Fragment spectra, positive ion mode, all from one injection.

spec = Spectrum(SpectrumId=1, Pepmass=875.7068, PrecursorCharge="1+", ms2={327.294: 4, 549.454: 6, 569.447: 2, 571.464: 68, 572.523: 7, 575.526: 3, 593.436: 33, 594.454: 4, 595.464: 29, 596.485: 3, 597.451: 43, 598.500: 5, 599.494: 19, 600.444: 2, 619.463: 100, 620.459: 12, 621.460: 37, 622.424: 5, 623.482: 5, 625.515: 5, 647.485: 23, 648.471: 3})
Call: The ion is C55H96NaO6+. This scan alone may not settle the call. Elutes at 27.0 min.

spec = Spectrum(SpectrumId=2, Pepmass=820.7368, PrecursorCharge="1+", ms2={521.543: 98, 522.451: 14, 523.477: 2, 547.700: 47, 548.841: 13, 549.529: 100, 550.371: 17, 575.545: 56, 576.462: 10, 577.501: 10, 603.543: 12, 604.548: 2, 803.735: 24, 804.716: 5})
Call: Tentative composition C51H98NO6+. Elutes at 27.1 min.

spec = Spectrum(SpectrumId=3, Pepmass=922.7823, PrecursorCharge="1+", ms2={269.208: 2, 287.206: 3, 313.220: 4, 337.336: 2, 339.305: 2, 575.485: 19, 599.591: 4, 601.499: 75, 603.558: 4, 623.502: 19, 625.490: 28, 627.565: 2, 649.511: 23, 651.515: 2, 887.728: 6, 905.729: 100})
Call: The ion is C59H104NO6+. This scan alone may not settle the call. Some main peaks are unassigned, so the spectrum may be mixed. Elutes at 27.1 min.

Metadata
Organism: Homo sapiens
MS platform: LTQ Velos ETD
Method: LC-MS/MS lipidomics positive mode
Material: blood plasma
Clinical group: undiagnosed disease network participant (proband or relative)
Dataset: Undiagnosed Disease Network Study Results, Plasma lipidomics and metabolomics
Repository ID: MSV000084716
